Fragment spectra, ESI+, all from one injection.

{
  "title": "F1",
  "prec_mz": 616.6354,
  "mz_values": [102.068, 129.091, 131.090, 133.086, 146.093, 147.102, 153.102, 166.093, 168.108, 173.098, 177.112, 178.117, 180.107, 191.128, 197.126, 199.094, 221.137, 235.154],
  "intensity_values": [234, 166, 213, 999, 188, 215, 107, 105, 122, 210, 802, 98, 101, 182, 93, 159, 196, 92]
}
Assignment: By mass alone: 153.102 C8H13N2O+, 147.102 C7H15O3+, 133.086 C6H13O3+, 129.091 C7H13O2+. RT = 6.8 min

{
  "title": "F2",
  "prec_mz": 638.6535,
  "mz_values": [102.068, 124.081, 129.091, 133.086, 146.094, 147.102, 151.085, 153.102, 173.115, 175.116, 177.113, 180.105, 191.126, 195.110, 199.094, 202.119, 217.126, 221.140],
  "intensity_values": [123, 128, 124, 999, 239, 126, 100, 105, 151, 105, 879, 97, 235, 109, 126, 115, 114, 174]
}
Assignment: By mass alone: 153.102 C8H13N2O+, 147.102 C7H15O3+, 133.086 C6H13O3+, 129.091 C7H13O2+. RT = 6.8 min

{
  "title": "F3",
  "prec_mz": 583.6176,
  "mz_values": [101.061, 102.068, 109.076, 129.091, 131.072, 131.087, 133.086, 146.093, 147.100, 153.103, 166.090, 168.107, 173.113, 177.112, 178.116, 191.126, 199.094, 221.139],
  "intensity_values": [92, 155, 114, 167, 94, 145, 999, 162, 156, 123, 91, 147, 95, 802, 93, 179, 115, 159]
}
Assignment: By mass alone: 133.086 C6H13O3+, 129.091 C7H13O2+, 109.076 C6H9N2+. RT = 6.8 min

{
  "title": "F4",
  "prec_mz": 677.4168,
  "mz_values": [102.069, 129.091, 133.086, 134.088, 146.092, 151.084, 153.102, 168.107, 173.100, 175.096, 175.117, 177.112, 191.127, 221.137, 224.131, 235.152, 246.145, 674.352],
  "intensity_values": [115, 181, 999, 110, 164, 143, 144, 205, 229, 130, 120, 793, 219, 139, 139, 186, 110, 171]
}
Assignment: By mass alone: 146.092 C5H12N3O2+, 133.086 C6H13O3+, 129.091 C7H13O2+. RT = 6.8 min

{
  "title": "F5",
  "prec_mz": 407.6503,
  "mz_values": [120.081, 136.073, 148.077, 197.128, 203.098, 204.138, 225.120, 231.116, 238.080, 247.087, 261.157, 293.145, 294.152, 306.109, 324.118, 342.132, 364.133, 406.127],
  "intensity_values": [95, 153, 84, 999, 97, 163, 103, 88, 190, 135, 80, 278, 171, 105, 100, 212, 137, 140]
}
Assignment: By mass alone: 120.081 C8H10N+. RT = 5.8 min

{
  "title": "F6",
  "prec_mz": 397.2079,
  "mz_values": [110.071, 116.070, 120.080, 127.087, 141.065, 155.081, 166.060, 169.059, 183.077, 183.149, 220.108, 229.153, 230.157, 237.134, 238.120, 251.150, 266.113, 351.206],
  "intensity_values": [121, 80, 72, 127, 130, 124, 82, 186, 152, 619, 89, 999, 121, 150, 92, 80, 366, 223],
  "annotation": ["C5H8N3+", "C5H10NO2+", "C8H10N+", "C6H11N2O+", "C6H9N2O2+", "C7H11N2O2+", "C7H8N3O2+", "", "C8H11N2O3+", "C10H19N2O+", "C11H14N3O2+ loss of C7H15NO4", "", "", "C11H17N4O2+ loss of C7H12O4", "", "C12H19N4O2+ loss of C6H10O4", "C12H16N3O4+ loss of C6H13NO2", ""]
}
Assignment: Likely formula C18H28N4O6 ([M+H]+, ion C18H29N4O6+). Class: Polypeptides. (p = 0.90). RT = 4.8 min.
Ranked candidates for C18H28N4O6 [M+H]+: CCC(C)C(NC(=O)C1CCCN1C(=O)CNC(=O)C1CCC(=O)N1)C(=O)O (in silico), p=0.18 | CC(C)CC(NC(=O)C1CCCN1C(=O)CNC(=O)C1CCC(=O)N1)C(=O)O (in silico), p=0.05 | none of these, p=0.77

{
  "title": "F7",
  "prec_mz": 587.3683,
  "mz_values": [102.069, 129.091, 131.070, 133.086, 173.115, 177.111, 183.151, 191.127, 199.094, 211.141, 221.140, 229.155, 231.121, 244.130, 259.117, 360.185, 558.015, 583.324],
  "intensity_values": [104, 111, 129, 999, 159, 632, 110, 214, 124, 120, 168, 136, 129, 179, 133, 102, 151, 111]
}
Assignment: By mass alone: 133.086 C6H13O3+, 129.091 C7H13O2+. RT = 6.5 min

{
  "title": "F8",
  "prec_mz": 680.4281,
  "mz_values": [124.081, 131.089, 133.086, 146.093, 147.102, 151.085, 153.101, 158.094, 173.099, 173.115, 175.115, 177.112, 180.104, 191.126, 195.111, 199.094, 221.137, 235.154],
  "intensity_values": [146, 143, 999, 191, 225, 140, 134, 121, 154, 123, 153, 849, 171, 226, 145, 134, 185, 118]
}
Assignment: By mass alone: 147.102 C7H15O3+, 133.086 C6H13O3+. RT = 6.9 min

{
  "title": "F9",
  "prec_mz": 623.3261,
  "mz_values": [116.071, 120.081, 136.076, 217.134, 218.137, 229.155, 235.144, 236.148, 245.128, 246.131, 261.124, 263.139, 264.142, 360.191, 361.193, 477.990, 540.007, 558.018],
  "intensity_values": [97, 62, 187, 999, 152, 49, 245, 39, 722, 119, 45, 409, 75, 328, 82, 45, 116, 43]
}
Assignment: By mass alone: 136.076 C8H10NO+, 120.081 C8H10N+, 116.071 C5H10NO2+. RT = 4.8 min

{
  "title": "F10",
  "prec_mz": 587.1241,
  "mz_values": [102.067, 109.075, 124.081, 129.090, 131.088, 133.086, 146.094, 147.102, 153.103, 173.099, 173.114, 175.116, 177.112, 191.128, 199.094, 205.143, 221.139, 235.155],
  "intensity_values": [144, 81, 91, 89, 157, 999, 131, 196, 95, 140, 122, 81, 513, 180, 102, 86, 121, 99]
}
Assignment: By mass alone: 153.103 C8H13N2O+, 147.102 C7H15O3+, 133.086 C6H13O3+. RT = 6.9 min

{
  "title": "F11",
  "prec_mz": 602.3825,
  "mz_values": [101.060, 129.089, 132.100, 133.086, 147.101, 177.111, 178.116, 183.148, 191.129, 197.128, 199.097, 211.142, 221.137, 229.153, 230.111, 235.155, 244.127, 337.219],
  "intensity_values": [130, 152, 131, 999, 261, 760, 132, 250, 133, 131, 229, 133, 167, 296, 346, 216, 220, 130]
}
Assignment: By mass alone: 133.086 C6H13O3+, 101.060 C5H9O2+. RT = 6.5 min

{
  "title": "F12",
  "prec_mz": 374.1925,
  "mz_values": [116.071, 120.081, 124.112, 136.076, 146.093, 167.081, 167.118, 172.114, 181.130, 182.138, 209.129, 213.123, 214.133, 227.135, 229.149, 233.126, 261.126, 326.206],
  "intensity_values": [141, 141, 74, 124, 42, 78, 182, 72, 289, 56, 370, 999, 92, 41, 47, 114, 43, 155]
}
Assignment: By mass alone: 167.118 C9H15N2O+, 167.081 C8H11N2O2+, 136.076 C8H10NO+, 124.112 C8H14N+, 120.081 C8H10N+, 116.071 C5H10NO2+. RT = 6.0 min

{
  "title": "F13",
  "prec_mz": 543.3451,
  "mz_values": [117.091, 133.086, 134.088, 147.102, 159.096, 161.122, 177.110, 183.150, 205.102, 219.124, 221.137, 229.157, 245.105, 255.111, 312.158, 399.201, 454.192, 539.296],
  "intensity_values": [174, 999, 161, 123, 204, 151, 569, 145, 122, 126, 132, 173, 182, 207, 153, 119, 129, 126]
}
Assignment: By mass alone: 133.086 C6H13O3+, 117.091 C6H13O2+. RT = 6.5 min

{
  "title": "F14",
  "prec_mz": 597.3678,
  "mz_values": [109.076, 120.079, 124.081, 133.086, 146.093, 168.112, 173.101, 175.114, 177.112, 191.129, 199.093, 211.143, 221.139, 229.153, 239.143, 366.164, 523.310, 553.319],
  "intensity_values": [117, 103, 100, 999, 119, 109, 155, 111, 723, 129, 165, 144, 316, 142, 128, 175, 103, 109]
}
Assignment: By mass alone: 133.086 C6H13O3+, 109.076 C6H9N2+. RT = 6.6 min

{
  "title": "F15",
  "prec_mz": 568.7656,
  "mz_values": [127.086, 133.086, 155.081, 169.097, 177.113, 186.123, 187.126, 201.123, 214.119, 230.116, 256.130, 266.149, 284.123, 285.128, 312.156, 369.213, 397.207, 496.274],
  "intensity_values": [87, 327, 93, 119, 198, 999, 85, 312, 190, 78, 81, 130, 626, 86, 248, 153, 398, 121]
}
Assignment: By mass alone: 155.081 C7H11N2O2+, 133.086 C6H13O3+. RT = 6.6 min

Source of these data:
Organism or sample type: Staphylococcus aureus
Instrument: maXis
Preparation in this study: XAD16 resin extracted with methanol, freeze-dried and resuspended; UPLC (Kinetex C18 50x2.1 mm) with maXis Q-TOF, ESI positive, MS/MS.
Setting: anaerobic
Method: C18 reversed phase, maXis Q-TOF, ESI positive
Strain: JE2
Extract: methanol-water (4:1)
Medium: BHI with XAD16
Treatment: monoculture
Material: culture XAD16 extract
Title: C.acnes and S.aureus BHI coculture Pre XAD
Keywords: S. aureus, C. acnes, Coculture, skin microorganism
